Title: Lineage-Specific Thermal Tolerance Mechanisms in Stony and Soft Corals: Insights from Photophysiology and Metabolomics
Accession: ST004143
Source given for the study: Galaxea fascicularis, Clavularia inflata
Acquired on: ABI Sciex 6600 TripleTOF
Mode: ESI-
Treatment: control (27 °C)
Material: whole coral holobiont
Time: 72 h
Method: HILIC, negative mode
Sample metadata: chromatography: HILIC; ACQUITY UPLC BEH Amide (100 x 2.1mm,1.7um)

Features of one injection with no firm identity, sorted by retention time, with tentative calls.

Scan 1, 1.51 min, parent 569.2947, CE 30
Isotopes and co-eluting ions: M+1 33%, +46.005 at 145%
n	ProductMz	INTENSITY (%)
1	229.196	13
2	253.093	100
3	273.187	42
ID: A weak lead: MGMG 18:5, C27H42O9, [M+CH3COO]-.
Peaks:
- 273.187 = C18H25O2-
- 253.093 = C9H17O8-
- 229.196 = C17H25-

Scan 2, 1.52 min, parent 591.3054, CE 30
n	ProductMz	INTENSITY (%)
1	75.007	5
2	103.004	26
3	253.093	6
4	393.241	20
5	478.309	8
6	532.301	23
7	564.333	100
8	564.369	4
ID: Fragments with one fitting formula: 103.004 C3H3O4-, 75.007 C2H3O3-. No confident formula. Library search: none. The spectrum may be mixed.

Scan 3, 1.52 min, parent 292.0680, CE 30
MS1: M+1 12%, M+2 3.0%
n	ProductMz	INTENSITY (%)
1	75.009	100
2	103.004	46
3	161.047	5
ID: Ranked ion formulas (unconfirmed): C10H14NO9- (100% of fragment height); C11H18NO4S2- (100% of fragment height). Top candidate: [M-H]- of C10H15NO9. If C10H14NO9-: assigned ions: 161.047 C6H9O5-, 103.004 C3H3O4-, 75.009 C2H3O3-. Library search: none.

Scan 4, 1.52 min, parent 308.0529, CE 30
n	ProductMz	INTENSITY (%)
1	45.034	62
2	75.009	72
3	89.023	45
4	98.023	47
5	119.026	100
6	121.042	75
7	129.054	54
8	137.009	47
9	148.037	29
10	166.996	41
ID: Fragments with one fitting formula: 89.023 C3H5O3-, 75.009 C2H3O3-, 45.034 C2H5O-. Possible markers: 89.023 (lactate). No confident formula. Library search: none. The spectrum may be mixed.

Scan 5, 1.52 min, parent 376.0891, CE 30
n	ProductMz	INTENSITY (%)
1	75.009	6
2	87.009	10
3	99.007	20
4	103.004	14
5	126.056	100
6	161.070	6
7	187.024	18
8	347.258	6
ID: Fragments with one fitting formula: 103.004 C3H3O4-, 87.009 C3H3O3-, 75.009 C2H3O3-. No confident formula. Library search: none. The spectrum may be mixed.

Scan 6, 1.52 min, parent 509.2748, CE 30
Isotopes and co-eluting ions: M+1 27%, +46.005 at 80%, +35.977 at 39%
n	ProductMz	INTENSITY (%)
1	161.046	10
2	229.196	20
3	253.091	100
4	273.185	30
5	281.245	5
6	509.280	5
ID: Likely the lipid MGMG 18:5 (C27H42O9, [M-H]-).
Peaks:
- 509.280 = C27H41O9- (precursor)
- 281.245 = C18H33O2-
- 273.185 = C18H25O2-
- 253.091 = C9H17O8-
- 229.196 = C17H25-
- 161.046 = C6H9O5-

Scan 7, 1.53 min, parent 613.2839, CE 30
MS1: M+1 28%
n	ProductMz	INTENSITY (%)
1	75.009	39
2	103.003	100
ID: Fragments with one fitting formula: 103.003 C3H3O4-, 75.009 C2H3O3-. Ranked ion formulas (unconfirmed): C34H45O8S- (100% of fragment height). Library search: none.

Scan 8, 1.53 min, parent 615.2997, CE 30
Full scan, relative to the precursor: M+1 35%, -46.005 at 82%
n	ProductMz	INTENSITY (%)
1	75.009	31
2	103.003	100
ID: Ranked ion formulas (unconfirmed): C30H47O13- (95% of fragment height). If C30H47O13-: peaks explained: 103.003 C3H3O4-, 75.009 C2H3O3-. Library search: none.

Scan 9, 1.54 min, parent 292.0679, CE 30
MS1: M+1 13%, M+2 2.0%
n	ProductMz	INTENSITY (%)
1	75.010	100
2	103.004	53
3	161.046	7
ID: Ranked ion formulas (unconfirmed): C10H14NO9- (100% of fragment height). Top candidate: [M-H]- of C10H15NO9. If C10H14NO9-: assigned ions: 161.046 C6H9O5-, 103.004 C3H3O4-, 75.010 C2H3O3-. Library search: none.

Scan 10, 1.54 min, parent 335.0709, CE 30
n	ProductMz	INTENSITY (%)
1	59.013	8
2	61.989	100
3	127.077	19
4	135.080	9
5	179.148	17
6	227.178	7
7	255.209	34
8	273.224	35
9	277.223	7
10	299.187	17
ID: Fragments with one fitting formula: 59.013 C2H3O2-. No confident formula. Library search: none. The spectrum may be mixed.

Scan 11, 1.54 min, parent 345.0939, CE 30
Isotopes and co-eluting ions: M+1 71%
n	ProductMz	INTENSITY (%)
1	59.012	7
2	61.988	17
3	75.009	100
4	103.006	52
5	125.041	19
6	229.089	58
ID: Fragments with one fitting formula: 75.009 C2H3O3-, 59.012 C2H3O2-. No confident formula. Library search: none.

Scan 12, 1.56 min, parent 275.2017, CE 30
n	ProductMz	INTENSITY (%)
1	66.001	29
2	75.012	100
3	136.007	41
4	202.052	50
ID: Ion formula probably C18H27O2-. This scan alone may not settle the call. Much of the strong signal is not assigned to this ion. The spectrum may be mixed.

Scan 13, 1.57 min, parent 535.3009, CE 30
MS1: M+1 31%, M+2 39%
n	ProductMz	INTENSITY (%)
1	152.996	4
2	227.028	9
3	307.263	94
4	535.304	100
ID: A weak lead: LPG 20:2, C26H49O9P, [M-H]-.
Peaks:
- 535.304 = C26H48O9P- (precursor)
- 307.263 = C20H35O2-
- 152.996 = C3H6O5P-

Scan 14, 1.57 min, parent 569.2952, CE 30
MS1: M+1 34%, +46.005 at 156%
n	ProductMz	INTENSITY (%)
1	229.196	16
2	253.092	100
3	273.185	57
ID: A weak lead: MGMG 18:5, C27H42O9, [M+CH3COO]-.
Peaks:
- 273.185 = C18H25O2-
- 253.092 = C9H17O8-
- 229.196 = C17H25-

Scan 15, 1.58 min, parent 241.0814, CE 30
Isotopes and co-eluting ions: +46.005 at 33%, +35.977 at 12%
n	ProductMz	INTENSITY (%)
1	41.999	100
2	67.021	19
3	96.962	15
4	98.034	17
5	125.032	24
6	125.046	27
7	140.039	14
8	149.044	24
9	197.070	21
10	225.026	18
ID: [M-H]- of C10H14N2O5; a weak lead is Thymidine, Cc1cn(C2CC(O)C(CO)O2)c(=O)[nH]c1=O or something close to it. This scan alone may not settle the call.
Structure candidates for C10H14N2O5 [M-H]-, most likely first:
- Thymidine, Cc1cn(C2CC(O)C(CO)O2)c(=O)[nH]c1=O 0.46
- Cc1cn(CC2OCC(CO)O2)c(=O)[nH]c1=O 0.11
- Cc1cn(CC2COC(CO)O2)c(=O)[nH]c1=O 0.09
- Cc1cn(C2OCC(O)C2CO)c(=O)nc1O 0.04
- Cc1cn(C2OCC(CO)C2O)c(=O)[nH]c1=O 0.03
- not listed 0.27
Peaks:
- 149.044 = C5H9O5- (loss of C5H4N2)
- 125.046 = C3H9O5- (loss of C7H4N2)
- 41.999 = CNO- (loss of C9H13NO4)

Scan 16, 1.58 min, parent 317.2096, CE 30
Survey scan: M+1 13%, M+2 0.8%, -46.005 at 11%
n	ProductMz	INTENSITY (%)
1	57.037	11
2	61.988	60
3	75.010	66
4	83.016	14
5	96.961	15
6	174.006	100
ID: Composition C20H29O3-; not identified further. This scan alone may not settle the call. Much of the strong signal is not assigned to this ion.

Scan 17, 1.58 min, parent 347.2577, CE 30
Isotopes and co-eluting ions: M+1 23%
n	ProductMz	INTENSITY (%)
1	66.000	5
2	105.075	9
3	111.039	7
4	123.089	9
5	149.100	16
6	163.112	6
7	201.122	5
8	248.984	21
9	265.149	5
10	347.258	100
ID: Ion formula probably C22H35O3-. This scan alone may not settle the call.

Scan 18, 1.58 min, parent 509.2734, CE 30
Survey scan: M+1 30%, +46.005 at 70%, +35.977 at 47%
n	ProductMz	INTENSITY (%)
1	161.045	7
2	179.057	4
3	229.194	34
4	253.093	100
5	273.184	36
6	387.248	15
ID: Likely the lipid MGMG 18:5 (C27H42O9, [M-H]-).
Peaks:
- 273.184 = C18H25O2-
- 253.093 = C9H17O8-
- 229.194 = C17H25-
- 179.057 = C6H11O6-
- 161.045 = C6H9O5-

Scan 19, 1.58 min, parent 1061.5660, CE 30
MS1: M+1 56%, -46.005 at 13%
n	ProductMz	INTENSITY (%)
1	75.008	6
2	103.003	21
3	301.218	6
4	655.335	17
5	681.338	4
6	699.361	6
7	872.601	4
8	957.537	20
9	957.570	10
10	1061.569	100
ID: Fragments with one fitting formula: 103.003 C3H3O4-, 75.008 C2H3O3-. No confident formula. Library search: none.

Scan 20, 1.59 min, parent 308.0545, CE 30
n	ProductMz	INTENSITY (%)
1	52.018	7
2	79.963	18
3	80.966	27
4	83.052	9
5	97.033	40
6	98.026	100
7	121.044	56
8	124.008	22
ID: Ion formula probably C11H15ClNO7-. Another ion of the same compound would help confirm this.
Peaks:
- 121.044 = C5H10ClO- (loss of C6H5NO6)
- 98.026 = C4H4NO2-
- 52.018 = C3H2N-

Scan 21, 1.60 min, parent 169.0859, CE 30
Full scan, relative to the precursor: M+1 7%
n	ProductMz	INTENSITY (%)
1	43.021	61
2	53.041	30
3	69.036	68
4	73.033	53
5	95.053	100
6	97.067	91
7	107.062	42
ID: Ion formula probably C9H13O3-. This scan alone may not settle the call. Much of the strong signal is not assigned to this ion.

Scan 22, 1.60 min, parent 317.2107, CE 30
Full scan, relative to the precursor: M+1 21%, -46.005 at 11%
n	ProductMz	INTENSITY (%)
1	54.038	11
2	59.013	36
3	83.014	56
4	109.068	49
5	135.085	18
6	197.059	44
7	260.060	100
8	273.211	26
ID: Composition C20H29O3-; not identified further. This scan alone may not settle the call. Much of the strong signal is not assigned to this ion.

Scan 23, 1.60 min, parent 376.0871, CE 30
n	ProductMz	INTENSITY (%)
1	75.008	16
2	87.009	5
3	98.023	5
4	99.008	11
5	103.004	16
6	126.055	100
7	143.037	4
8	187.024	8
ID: Ranked ion formulas (unconfirmed): C14H18NO11- (88% of fragment height); C18H18NO6S- (91% of fragment height). Top candidate: [M-H]- of C14H19NO11. If C14H18NO11-: fragment formulas: 187.024 C7H7O6-, 126.055 C6H8NO2-, 103.004 C3H3O4-, 99.008 C4H3O3-, 98.023 C4H4NO2-, 87.009 C3H3O3-, 75.008 C2H3O3-. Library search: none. The spectrum may be mixed.

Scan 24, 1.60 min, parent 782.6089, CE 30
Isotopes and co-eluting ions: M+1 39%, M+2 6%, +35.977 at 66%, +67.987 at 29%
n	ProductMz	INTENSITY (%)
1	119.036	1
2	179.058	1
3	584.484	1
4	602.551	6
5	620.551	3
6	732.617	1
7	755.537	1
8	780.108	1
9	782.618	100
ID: Ion C45H84NO9-, likely [M-H]- of C45H85NO9; structure open.
Peaks:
- 782.618 = C45H84NO9- (precursor)
- 620.551 = C35H74NO7- (loss of C10H10O2)
- 602.551 = C39H72NO3- (loss of C6H12O6)
- 584.484 = C34H66NO6- (loss of C11H18O3)
- 119.036 = C4H7O4-

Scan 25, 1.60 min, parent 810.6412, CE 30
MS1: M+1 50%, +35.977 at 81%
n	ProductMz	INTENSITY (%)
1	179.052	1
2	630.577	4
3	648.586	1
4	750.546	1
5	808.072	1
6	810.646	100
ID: Ion C47H88NO9-, likely [M-H]- of C47H89NO9; structure open. Class: Sphingolipids. This scan alone may not settle the call.
Peaks:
- 810.646 = C47H88NO9- (precursor)
- 630.577 = C41H76NO3- (loss of C6H12O6)

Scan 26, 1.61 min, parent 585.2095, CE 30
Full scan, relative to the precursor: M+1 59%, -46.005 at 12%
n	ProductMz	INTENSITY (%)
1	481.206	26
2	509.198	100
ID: No confident formula. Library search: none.

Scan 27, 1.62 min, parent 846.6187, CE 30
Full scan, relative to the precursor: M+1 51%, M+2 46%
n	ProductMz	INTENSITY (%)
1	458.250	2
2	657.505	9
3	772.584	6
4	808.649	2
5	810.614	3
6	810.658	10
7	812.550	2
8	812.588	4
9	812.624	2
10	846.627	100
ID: Ion formula probably C47H89ClNO9-. Another ion of the same compound would help confirm this.
Peaks:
- 846.627 = C47H89ClNO9- (precursor)
- 812.588 = C46H83ClNO8- (loss of CH6O)
- 772.584 = C44H83ClNO7- (loss of C3H6O2)

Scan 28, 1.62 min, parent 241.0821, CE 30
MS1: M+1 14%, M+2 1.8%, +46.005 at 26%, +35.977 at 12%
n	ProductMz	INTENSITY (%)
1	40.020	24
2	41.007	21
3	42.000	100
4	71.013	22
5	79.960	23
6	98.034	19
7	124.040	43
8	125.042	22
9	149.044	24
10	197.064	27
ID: Composition C10H13N2O5-; not identified further. This scan alone may not settle the call.
Structure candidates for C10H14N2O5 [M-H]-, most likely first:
- Thymidine, Cc1cn(C2CC(O)C(CO)O2)c(=O)[nH]c1=O 0.47
- not listed 0.53
Peaks:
- 149.044 = C5H9O5- (loss of C5H4N2)
- 124.040 = C6H6NO2- (loss of C4H7NO3)
- 71.013 = C3H3O2- (loss of C7H10N2O3)
- 42.000 = CNO- (loss of C9H13NO4)
- 40.020 = C2H2N-

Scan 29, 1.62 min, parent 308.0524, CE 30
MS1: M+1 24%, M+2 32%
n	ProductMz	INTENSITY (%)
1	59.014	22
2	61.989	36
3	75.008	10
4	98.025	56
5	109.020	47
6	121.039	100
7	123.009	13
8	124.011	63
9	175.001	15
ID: Fragments with one fitting formula: 98.025 C4H4NO2-, 75.008 C2H3O3-, 59.014 C2H3O2-. Ranked ion formulas (unconfirmed): C9H14N3O7S- (100% of fragment height). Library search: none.

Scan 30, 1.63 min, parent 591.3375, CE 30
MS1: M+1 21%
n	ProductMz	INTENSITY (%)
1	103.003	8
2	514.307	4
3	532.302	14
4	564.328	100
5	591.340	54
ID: Mass differences fit HCN to 564.328. Fragments with one fitting formula: 103.003 C3H3O4-. No confident formula. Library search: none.
